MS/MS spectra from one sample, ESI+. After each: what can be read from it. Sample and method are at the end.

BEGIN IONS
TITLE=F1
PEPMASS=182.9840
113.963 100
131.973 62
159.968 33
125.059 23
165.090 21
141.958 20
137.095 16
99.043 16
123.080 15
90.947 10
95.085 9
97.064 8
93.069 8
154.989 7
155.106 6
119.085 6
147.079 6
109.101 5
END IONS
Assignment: Probably not a sample metabolite as such: iron adduct ion, FeC5H7N2O2+. Confidence 0.93. Observed at 167 s.

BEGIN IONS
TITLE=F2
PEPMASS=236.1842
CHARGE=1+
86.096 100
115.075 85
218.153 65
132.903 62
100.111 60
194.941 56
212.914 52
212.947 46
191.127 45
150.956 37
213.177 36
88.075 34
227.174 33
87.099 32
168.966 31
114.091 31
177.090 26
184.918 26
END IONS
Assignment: Tentative composition C11H26NO4+. Observed at 172 s.

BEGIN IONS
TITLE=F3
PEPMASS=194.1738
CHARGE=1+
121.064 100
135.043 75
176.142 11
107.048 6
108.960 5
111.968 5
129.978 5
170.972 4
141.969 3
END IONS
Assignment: Formula: undetermined. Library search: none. Observed at 171 s.

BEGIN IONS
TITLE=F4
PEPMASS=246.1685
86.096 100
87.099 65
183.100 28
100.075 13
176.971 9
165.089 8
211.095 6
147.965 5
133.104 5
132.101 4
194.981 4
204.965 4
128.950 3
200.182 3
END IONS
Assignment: Tentative composition C12H24NO4+. Confidence 0.59. Observed at 171 s.
Fragment ions: 183.100 = C10H15O3+ (C2H9NO lost); 165.089 = C10H13O2+ (C2H11NO2 lost); 132.101 = C6H14NO2+ (C6H10O2 lost); 100.075 = C5H10NO+ (C7H14O3 lost); 86.096 = C5H12N+ (C7H12O4 lost)

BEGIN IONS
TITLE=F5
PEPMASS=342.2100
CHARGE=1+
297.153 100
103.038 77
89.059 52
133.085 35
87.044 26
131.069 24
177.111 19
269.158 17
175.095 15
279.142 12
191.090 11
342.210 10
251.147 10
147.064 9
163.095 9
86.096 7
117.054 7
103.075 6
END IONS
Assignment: [M+NH4]+ of C14H28O8; a weak lead is CCOC(=O)COCCOCCOCCOCCOCCO or something close to it. Confidence 0.51. Observed at 167 s.
Candidates for C14H28O8 [M+NH4]+, with the chance of each: CCOC(=O)COCCOCCOCCOCCOCCO: 0.42; not listed: 0.58
Fragment ions: 342.210 = C14H32NO8+ (precursor); 297.153 = C12H25O8+ (C2H7N lost); 279.142 = C12H23O7+ (C2H9NO lost); 269.158 = C11H25O7+ (C3H7NO lost); 251.147 = C11H23O6+ (C3H9NO2 lost); 177.111 = C8H17O4+ (C6H15NO4 lost); 175.095 = C8H15O4+ (C6H17NO4 lost); 163.095 = C7H15O4+ (C7H17NO4 lost); 147.064 = C6H11O4+ (C8H21NO4 lost); 133.085 = C6H13O3+; 131.069 = C6H11O3+; 117.054 = C5H9O3+; 103.075 = C5H11O2+; 103.038 = C4H7O3+; 89.059 = C4H9O2+; 87.044 = C4H7O2+

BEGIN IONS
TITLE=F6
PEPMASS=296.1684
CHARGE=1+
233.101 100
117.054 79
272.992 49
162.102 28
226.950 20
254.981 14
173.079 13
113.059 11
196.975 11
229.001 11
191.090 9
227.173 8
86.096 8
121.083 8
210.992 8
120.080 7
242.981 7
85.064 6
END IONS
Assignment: C12H26NO7+; most likely C12H22O7 as [M+NH4]+. No structure assigned. Confidence 0.81. Observed at 167 s.
Fragment ions: 233.101 = C10H17O6+ (C2H9NO lost); 191.090 = C8H15O5+ (C4H11NO2 lost); 117.054 = C5H9O3+ (C7H17NO4 lost); 113.059 = C6H9O2+ (C6H17NO5 lost); 85.064 = C5H9O+

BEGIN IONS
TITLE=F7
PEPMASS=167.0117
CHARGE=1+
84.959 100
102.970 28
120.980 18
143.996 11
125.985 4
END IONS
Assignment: Likely inorganic or metal-containing ion. Confidence 0.80. Observed at 169 s.

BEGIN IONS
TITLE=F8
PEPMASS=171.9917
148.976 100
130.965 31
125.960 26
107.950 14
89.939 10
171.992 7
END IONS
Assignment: Likely inorganic or metal-containing ion. Confidence 0.80. Observed at 170 s.

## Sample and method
Source given for the study: environmental samples
Acquired on: Q Exactive
Study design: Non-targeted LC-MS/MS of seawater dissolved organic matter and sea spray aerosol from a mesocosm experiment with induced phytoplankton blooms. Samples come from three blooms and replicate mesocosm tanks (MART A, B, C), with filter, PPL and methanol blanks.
Bloom: 3
Material: sea spray aerosol
Setting: BEAST 2018 mesocosm experiment
Study: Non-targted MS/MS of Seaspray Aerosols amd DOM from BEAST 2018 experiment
